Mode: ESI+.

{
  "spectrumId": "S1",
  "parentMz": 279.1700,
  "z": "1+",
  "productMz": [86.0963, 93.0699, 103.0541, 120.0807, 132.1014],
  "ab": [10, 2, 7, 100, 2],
  "ann": ["C5H12N+ loss of C10H11NO3", "", "C8H7+ loss of C7H16N2O3", "C8H10N+ loss of C7H13NO3", ""]
}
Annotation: Tentatively H-Phe-Leu-OH, CC(C)CC(NC(=O)C(N)Cc1ccccc1)C(=O)O or a related isomer (C15H22N2O3, [M+H]+). Confidence 0.55. Elutes at 2.2 min. CE 50.

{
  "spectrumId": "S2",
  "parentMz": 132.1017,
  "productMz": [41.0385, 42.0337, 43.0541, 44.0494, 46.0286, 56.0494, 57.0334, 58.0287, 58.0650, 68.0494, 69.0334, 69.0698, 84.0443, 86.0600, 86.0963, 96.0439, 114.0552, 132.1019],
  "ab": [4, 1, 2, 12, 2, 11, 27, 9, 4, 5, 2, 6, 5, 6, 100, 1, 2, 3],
  "ann": ["C3H5+ loss of C3H9NO2", "", "", "C2H6N+ loss of C4H8O2", "", "C3H6N+ loss of C3H8O2", "C3H5O+ loss of C3H9NO", "C2H4NO+ loss of C4H10O", "", "C4H6N+ loss of C2H8O2", "", "C5H9+ loss of CH5NO2", "C4H6NO+ loss of C2H8O", "C4H8NO+ loss of C2H6O", "C5H12N+ loss of CH2O2", "", "", "C6H14NO2+ (precursor)"]
}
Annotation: Likely Leucine, CC(C)CC(N)C(=O)O or a close isomer (C6H13NO2, [M+H]+). Confidence 0.84. Elutes at 2.2 min. CE 50.
Candidates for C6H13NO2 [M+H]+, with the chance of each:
84% Leucine, CC(C)CC(N)C(=O)O
16% not listed

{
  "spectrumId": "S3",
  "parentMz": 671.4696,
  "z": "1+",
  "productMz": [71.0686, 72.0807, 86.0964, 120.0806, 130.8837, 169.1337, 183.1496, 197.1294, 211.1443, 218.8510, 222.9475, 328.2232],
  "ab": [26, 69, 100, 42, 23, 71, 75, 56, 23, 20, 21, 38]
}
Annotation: By mass alone: 169.1337 C9H17N2O+, 120.0806 C8H10N+, 86.0964 C5H12N+, 72.0807 C4H10N+. Often a marker: 120.0806 (phenylalanine immonium), 86.0964 (leucine or isoleucine immonium); isomers are possible. Elutes at 2.2 min. CE 50.

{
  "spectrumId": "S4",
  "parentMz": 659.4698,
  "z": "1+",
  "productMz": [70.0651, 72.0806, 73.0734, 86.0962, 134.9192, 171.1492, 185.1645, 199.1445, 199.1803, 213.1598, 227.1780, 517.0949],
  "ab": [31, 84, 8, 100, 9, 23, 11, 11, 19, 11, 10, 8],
  "ann": ["C4H8N+", "C4H10N+", "", "C5H12N+", "", "C9H19N2O+", "C10H21N2O+", "C10H19N2O2+", "C11H23N2O+", "C11H21N2O2+", "", ""]
}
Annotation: Best ion formula, uncertain: C32H63N6O8+. Confidence 0.84. Elutes at 2.2 min. CE 50.
Candidates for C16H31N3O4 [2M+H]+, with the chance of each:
18% Val-Leu-Val, CC(C)CC(NC(=O)C(N)C(C)C)C(=O)NC(C(=O)O)C(C)C
8% Val-Val-Ile, CCC(C)C(NC(=O)C(NC(=O)C(N)C(C)C)C(C)C)C(=O)O
5% Val-Ile-Val, CCC(C)C(NC(=O)C(N)C(C)C)C(=O)NC(C(=O)O)C(C)C
4% Val-Val-Leu, CC(C)CC(NC(=O)C(NC(=O)C(N)C(C)C)C(C)C)C(=O)O
65% not listed

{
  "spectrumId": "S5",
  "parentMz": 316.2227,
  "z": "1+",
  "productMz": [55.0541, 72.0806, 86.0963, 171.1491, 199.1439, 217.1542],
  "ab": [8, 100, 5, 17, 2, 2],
  "ann": ["C4H7+", "C4H10N+", "C5H12N+", "C9H19N2O+ loss of C6H11NO3", "", ""]
}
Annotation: Likely CC(C)C(N)C(=O)NC(C(=O)NC(C(=O)O)C(C)C)C(C)C or a close isomer (C15H29N3O4, [M+H]+). Confidence 0.77. Elutes at 2.2 min. CE 50.
Candidates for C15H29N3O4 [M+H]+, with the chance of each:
77% CC(C)C(N)C(=O)NC(C(=O)NC(C(=O)O)C(C)C)C(C)C
23% not listed

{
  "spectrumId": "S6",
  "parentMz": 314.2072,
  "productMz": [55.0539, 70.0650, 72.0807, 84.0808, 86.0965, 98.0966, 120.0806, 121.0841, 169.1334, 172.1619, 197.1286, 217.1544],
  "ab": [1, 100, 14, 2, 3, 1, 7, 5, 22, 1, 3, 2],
  "ann": ["", "C4H8N+", "C4H10N+", "", "", "", "C8H10N+ loss of C7H18N2O4", "", "C9H17N2O+ loss of C6H11NO3", "", "", ""]
}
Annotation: Tentatively Pro-Val-Val, CC(C)C(NC(=O)C(NC(=O)C1CCCN1)C(C)C)C(=O)O or a related isomer (C15H27N3O4, [M+H]+). Confidence 0.67. Elutes at 2.2 min. CE 50.
Candidates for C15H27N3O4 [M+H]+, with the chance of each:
67% Pro-Val-Val, CC(C)C(NC(=O)C(NC(=O)C1CCCN1)C(C)C)C(=O)O
33% not listed

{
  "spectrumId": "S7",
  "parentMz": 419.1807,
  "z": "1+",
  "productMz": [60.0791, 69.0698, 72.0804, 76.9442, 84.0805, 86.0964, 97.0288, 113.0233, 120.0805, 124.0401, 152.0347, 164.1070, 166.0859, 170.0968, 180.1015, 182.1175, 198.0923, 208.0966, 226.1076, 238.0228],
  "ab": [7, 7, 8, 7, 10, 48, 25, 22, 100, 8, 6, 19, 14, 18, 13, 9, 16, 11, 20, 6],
  "ann": ["", "C5H9+", "C4H10N+", "", "C5H10N+", "C5H12N+", "C5H5O2+", "C5H5O3+", "C8H10N+", "C6H6NO2+", "C7H6NO3+", "C10H14NO+", "C9H12NO2+", "C12H12N+", "C10H14NO2+", "C10H16NO2+", "", "C11H14NO3+", "C11H16NO4+ loss of C10H11NO3", ""]
}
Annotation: Best ion formula, uncertain: C21H27N2O7+. Confidence 0.70. Elutes at 2.2 min. CE 50.

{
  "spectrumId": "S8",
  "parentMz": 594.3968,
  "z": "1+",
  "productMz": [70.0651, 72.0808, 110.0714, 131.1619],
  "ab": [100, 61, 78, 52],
  "ann": ["C4H8N+", "C4H10N+", "C5H8N3+", ""]
}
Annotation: Best ion formula, uncertain: C29H52N7O6+. A better scan would help confirm this. Confidence 0.71. Elutes at 2.2 min. CE 50.

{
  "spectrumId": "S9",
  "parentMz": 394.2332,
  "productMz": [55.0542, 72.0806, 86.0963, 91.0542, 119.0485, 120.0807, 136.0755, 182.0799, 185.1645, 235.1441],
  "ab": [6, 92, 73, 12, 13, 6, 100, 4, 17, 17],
  "ann": ["C4H7+", "C4H10N+", "C5H12N+", "C7H7+", "C8H7O+", "C8H10N+", "C8H10NO+", "", "C10H21N2O+", "C13H19N2O2+ loss of C7H13NO3"]
}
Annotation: Tentatively Tyr-Val-Leu, CC(C)CC(NC(=O)C(NC(=O)C(N)Cc1ccc(O)cc1)C(C)C)C(=O)O or a related isomer (C20H31N3O5, [M+H]+). Confidence 0.52. Elutes at 2.2 min. CE 50.
Candidates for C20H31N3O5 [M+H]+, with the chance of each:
25% Tyr-Val-Leu, CC(C)CC(NC(=O)C(NC(=O)C(N)Cc1ccc(O)cc1)C(C)C)C(=O)O
7% Tyr-Val-Ile, CCC(C)C(NC(=O)C(NC(=O)C(N)Cc1ccc(O)cc1)C(C)C)C(=O)O
68% not listed

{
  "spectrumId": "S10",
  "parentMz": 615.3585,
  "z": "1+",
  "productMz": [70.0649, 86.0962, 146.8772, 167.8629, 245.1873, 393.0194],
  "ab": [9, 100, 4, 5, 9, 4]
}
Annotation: By mass alone: 86.0962 C5H12N+, 70.0649 C4H8N+. Often a marker: 86.0962 (leucine or isoleucine immonium); isomers are possible. Elutes at 2.2 min. CE 50.

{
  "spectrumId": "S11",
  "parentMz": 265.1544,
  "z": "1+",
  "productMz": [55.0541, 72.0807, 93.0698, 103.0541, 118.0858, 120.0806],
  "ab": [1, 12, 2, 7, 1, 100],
  "ann": ["", "C4H10N+ loss of C10H11NO3", "", "C8H7+ loss of C6H14N2O3", "", "C8H10N+ loss of C6H11NO3"]
}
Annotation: Likely Phenylalanylvaline, CC(C)C(NC(=O)C(N)Cc1ccccc1)C(=O)O or a close isomer (C14H20N2O3, [M+H]+). Likely class: Carboxylic acids and derivatives. Confidence 0.79. Elutes at 2.2 min. CE 50.
Candidates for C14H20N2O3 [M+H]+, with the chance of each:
79% Phenylalanylvaline, CC(C)C(NC(=O)C(N)Cc1ccccc1)C(=O)O
21% not listed

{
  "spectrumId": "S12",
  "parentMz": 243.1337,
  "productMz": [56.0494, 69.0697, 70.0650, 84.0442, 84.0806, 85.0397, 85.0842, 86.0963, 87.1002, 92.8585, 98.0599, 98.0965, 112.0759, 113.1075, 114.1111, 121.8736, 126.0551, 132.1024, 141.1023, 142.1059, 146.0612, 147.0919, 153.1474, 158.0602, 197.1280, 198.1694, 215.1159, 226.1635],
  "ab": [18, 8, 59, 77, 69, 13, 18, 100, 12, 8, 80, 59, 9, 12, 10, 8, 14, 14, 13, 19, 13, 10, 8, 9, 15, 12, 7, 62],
  "ann": ["C3H6N+ loss of C8H13NO4", "C5H9+ loss of C6H10N2O4", "C4H8N+ loss of C7H11NO4", "C4H6NO+ loss of C7H13NO3", "C5H10N+ loss of C6H9NO4", "C3H5N2O+ loss of C8H14O3", "", "C5H12N+ loss of C6H7NO4", "", "", "C5H8NO+ loss of C6H11NO3", "C6H12N+ loss of C5H7NO4", "C6H10NO+ loss of C5H9NO3", "C6H13N2+ loss of C5H6O4", "", "", "C6H8NO2+ loss of C5H11NO2", "C6H14NO2+ loss of C5H5NO2", "C7H13N2O+ loss of C4H6O3", "", "", "C9H11N2+ loss of C2H8O4", "", "C10H8NO+ loss of CH11NO3", "C10H17N2O2+ loss of CH2O2", "", "", ""]
}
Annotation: Likely formula C11H18N2O4 ([M+H]+, ion C11H19N2O4+). Confidence 0.75. Elutes at 2.2 min. CE 50.

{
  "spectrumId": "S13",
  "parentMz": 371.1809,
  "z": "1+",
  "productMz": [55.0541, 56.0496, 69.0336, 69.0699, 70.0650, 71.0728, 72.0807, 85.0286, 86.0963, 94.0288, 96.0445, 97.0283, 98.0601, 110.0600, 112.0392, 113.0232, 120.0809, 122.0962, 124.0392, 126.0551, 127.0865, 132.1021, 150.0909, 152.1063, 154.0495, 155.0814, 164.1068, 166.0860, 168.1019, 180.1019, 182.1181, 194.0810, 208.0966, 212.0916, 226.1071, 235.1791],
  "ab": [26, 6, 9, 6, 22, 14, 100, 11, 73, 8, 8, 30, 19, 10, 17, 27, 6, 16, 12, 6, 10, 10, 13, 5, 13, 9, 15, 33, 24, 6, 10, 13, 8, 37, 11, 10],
  "ann": ["C4H7+", "C3H6N+", "C4H5O+", "C5H9+", "C4H8N+", "", "C4H10N+", "C4H5O2+", "C5H12N+", "C5H4NO+", "C5H6NO+", "C5H5O2+", "C5H8NO+", "C6H8NO+", "C5H6NO2+", "C5H5O3+", "C8H10N+", "C8H12N+", "C6H6NO2+", "C6H8NO2+", "C6H11N2O+", "C6H14NO2+", "C9H12NO+", "C9H14NO+", "C7H8NO3+", "C7H11N2O2+", "C10H14NO+", "C9H12NO2+", "C9H14NO2+", "C10H14NO2+ loss of C7H13NO5", "C10H16NO2+ loss of C7H11NO5", "C10H12NO3+ loss of C7H15NO4", "C11H14NO3+ loss of C6H13NO4", "C10H14NO4+ loss of C7H13NO3", "C11H16NO4+ loss of C6H11NO3", ""]
}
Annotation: Likely formula C17H26N2O7 ([M+H]+, ion C17H27N2O7+). Confidence 0.75. Elutes at 2.3 min. CE 50.

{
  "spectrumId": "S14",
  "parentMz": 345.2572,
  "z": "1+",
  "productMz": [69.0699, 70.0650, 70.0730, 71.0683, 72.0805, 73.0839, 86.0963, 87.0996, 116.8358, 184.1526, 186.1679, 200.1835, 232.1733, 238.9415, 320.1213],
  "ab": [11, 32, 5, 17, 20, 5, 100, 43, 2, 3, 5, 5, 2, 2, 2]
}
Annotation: Tentatively Leu-Ile-Val, CCC(C)C(NC(=O)C(N)CC(C)C)C(=O)NC(C(=O)O)C(C)C or a related isomer (C17H33N3O4, [M+H]+). What was isolated is the M+1 isotope of that ion. Confidence 0.51. Elutes at 2.3 min. CE 50.

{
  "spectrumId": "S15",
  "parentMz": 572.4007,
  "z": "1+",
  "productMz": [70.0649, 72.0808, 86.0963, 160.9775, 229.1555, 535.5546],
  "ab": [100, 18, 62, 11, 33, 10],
  "ann": ["C4H8N+", "C4H10N+", "C5H12N+", "", "C11H21N2O3+", ""]
}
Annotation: Best ion formula, uncertain: C28H54N5O7+. A better scan would help confirm this. Confidence 0.80. Elutes at 2.3 min. CE 50.

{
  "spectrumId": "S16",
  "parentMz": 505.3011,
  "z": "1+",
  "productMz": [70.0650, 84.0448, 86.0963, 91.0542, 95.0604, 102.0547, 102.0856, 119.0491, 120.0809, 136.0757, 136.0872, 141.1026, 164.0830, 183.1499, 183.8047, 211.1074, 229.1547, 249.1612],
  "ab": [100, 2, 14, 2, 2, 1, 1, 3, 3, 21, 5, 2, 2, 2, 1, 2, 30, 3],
  "ann": ["C4H8N+", "", "C5H12N+", "", "", "", "", "", "", "C8H10NO+", "C7H10N3+", "", "", "", "", "", "C11H21N2O3+", ""]
}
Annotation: Tentatively CCC(C)C(NC(=O)C1CCCN1C(=O)C(NC(=O)C(N)Cc1ccc(O)cc1)C(C)CC)C(=O)O or a related isomer (C26H40N4O6, [M+H]+). Confidence 0.53. Elutes at 2.3 min. CE 50.

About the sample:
Source: Escherichia coli
Acquired on: Thermo Orbitrap Exploris 240
Sample metadata: time: 0 h; material: culture supernatant; strain: clinical isolate; dose: 4x MIC
Project: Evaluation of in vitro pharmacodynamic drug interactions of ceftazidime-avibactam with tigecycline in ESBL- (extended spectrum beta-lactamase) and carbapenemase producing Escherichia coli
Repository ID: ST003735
